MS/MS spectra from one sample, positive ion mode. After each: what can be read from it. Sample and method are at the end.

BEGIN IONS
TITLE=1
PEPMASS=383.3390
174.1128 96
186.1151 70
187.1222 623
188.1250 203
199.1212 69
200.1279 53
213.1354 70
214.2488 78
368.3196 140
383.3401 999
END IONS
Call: Ion formula probably C26H43N2+. A better scan would help confirm this. Eluted at 646 s.
Peak assignments: 383.3401: C26H43N2+ (precursor) | 187.1222: C12H15N2+ | 186.1151: C12H14N2+•

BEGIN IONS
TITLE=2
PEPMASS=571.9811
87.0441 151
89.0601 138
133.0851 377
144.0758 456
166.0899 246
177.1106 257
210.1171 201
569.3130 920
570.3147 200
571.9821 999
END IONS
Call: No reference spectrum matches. Formula: undetermined. Small ions: 144.0758 C5H10N3O2+, 89.0601 C4H9O2+, 87.0441 C4H7O2+. Eluted at 660 s.

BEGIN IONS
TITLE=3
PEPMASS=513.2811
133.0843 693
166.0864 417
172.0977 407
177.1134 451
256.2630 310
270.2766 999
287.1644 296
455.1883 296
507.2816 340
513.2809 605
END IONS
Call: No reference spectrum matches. Formula: undetermined. Small ions: 166.0864 C9H12NO2+. Eluted at 630 s.

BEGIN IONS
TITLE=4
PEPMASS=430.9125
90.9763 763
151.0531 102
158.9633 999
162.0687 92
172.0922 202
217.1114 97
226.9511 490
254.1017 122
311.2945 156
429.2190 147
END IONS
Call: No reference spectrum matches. Formula: undetermined. Eluted at 660 s.

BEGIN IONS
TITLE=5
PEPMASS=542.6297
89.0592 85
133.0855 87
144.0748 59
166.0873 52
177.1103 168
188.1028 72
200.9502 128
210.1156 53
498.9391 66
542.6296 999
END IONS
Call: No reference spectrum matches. Formula: undetermined. Small ions: 133.0855 C6H13O3+, 89.0592 C4H9O2+. Commonly read as 133.0855 (polyethylene glycol unit), 89.0592 (polyethylene glycol unit), though other structures fit. Eluted at 659 s.

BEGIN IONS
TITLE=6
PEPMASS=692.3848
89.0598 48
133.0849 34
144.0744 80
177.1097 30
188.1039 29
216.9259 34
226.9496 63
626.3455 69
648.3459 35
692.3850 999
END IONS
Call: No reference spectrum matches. Formula: undetermined. Small ions: 89.0598 C4H9O2+. Commonly read as 89.0598 (polyethylene glycol unit), though other structures fit. Eluted at 657 s.

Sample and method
Sample origin: Homo sapiens
Mass spectrometer: maXis (Bruker Daltonics maXis series)
Preparation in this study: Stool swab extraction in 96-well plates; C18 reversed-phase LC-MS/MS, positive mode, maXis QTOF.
Material: human stool
Dose: dilution factor 2
Title: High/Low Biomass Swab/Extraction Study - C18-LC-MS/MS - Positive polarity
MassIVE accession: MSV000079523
